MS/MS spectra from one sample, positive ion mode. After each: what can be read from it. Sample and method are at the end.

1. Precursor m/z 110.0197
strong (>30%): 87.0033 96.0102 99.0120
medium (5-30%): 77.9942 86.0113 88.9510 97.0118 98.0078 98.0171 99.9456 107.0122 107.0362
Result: Likely magnesium adduct ion: MgC2H7O2Na+. Observed at 2.4 min.

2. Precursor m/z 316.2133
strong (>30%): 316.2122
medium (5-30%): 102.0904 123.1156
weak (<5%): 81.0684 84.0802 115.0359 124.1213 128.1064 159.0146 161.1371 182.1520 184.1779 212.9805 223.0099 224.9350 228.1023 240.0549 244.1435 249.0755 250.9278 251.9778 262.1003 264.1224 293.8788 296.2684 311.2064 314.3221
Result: Likely formula C16H29NO5 ([M+H]+, ion C16H30NO5+). Observed at 2.3 min.
Possible structures for C16H29NO5 [M+H]+ (probability): COC(=O)CCC(=O)OCCN1C(C)(C)CC(O)CC1(C)C, p=11% | CC1(C)CC(OC(=O)CCCC(=O)O)CC(C)(C)N1CCO (in silico), p=3% | COC(=O)CCC(=O)OC1CC(C)(C)N(CCO)C(C)(C)C1 (in silico), p=3% | other, p=83%
Peak assignments: 81.0684 C6H9+ | 84.0802 C5H10N+ | 102.0904 C5H12NO+ | 123.1156 C9H15+ | 128.1064 C7H14NO+ | 182.1520 C11H20NO+ | 316.2122 C16H30NO5+ (precursor)

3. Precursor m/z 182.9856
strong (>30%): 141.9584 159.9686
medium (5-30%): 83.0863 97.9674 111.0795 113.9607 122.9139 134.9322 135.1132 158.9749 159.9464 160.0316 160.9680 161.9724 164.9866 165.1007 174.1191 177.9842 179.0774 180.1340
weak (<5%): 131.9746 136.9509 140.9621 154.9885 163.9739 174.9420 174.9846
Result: Reads as inorganic or metal-containing ion. Observed at 2.0 min.

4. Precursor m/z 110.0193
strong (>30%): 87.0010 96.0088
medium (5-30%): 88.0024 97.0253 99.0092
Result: Likely magnesium adduct ion: MgC2H7O2Na+. A better scan would help confirm this. Observed at 2.2 min.

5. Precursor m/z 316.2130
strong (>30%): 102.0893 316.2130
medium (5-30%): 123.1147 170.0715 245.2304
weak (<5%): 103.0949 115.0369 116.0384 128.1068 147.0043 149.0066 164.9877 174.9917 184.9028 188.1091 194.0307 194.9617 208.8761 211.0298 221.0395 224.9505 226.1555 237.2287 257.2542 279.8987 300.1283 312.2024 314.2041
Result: Composition C16H30NO5+; not identified further. A better scan would help confirm this. Observed at 2.3 min.

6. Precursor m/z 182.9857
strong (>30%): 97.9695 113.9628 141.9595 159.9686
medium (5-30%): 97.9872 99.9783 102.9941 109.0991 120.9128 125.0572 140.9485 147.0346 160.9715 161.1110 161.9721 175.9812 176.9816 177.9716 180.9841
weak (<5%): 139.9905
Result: Reads as inorganic or metal-containing ion. Observed at 2.1 min.

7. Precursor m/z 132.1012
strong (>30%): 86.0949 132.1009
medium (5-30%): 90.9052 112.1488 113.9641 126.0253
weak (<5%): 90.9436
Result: Tentatively Leucine, CC(C)CC(N)C(=O)O or a related isomer (C6H13NO2, [M+H]+). A better scan would help confirm this. Observed at 2.2 min.
Possible structures for C6H13NO2 [M+H]+ (probability): Leucine, CC(C)CC(N)C(=O)O, p=60% | Isoleucine, CCC(C)C(N)C(=O)O, p=5% | other, p=35%
Peak assignments: 86.0949 C5H12N+ | 132.1009 C6H14NO2+ (precursor)

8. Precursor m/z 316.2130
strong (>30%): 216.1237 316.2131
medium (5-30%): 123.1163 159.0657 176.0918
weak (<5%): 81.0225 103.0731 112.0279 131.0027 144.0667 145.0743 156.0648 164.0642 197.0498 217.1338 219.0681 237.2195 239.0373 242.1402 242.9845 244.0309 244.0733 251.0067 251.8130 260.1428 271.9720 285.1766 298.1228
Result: Ion formula probably C16H30NO5+. Observed at 2.1 min.
Possible structures for C16H29NO5 [M+H]+ (probability): COC(=O)CCC(=O)OCCN1C(C)(C)CC(O)CC1(C)C, p=13% | C=C(CC(=O)OC)OOCCN1C(C)(C)CC(O)CC1(C)C, p=5% | other, p=82%
Peak assignments: 123.1163 C9H15+ | 144.0667 C6H10NO3+ | 156.0648 C7H10NO3+ | 159.0657 C7H11O4+ | 176.0918 C7H14NO4+ | 216.1237 C10H18NO4+ | 242.1402 C12H20NO4+ | 316.2131 C16H30NO5+ (precursor)

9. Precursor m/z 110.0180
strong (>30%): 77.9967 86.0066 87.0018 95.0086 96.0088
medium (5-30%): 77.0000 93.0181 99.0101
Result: Likely magnesium adduct ion: MgC2H7O2Na+. Observed at 2.3 min.

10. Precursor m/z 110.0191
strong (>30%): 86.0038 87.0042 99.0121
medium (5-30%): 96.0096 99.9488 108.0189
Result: Likely magnesium adduct ion: MgC2H7O2Na+. A better scan would help confirm this. Observed at 2.4 min.

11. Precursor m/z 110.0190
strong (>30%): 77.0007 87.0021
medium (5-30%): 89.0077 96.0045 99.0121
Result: Likely magnesium adduct ion: MgC2H7O2Na+. A better scan would help confirm this. Observed at 2.3 min.

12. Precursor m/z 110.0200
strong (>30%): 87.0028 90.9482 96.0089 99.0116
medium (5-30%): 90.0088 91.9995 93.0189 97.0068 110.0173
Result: Likely magnesium adduct ion: MgC2H7O2Na+. Observed at 2.3 min.

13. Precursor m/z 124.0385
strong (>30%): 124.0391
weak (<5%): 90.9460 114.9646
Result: Composition C6H6NO2+; not identified further. A better scan would help confirm this. Observed at 2.1 min.

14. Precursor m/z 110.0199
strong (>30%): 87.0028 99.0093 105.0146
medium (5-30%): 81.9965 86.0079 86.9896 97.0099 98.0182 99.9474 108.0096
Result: Likely magnesium adduct ion: MgC2H7O2Na+. A better scan would help confirm this. Observed at 2.3 min.

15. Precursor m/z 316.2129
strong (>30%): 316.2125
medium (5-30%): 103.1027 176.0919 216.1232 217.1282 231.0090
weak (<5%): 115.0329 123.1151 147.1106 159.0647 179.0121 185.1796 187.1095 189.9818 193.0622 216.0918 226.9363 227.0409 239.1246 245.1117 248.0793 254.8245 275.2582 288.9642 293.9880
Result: Ion formula probably C16H30NO5+. A better scan would help confirm this. Observed at 2.2 min.

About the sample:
Acquired on: maXis
Study design: Mouse liver samples from models of steatohepatitis progressing to hepatocellular carcinoma (MUP-uPA diet model and STAM model) with different immune-deficient genotypes. Metabolomics compares genotypes against wild type.
Run type: blank
Project: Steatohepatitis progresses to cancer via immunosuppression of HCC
